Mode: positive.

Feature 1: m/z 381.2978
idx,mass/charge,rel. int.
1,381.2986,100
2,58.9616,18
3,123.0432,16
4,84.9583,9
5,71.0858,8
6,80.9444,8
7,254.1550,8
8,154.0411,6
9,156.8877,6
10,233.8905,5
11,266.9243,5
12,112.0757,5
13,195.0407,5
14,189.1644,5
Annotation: Ion formula probably C21H42NaO4+.

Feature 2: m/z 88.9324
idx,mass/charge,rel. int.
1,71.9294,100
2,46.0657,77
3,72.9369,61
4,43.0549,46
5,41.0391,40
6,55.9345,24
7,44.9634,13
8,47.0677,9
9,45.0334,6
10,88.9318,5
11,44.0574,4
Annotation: Reads as iron adduct ion (FeHO2+). (p = 0.97).

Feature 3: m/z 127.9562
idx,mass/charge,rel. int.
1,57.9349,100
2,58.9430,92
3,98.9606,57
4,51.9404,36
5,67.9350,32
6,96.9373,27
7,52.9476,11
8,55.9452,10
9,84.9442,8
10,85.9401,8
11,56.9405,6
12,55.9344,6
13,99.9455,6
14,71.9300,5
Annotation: Likely inorganic or metal-containing ion. (p = 0.80).

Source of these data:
Source: Homo sapiens
Acquired on: 6545 Q-TOF LC/MS
Study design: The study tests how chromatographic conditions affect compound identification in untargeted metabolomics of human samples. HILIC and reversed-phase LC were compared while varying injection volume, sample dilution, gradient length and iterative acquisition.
Dose: 15 uL injection
Data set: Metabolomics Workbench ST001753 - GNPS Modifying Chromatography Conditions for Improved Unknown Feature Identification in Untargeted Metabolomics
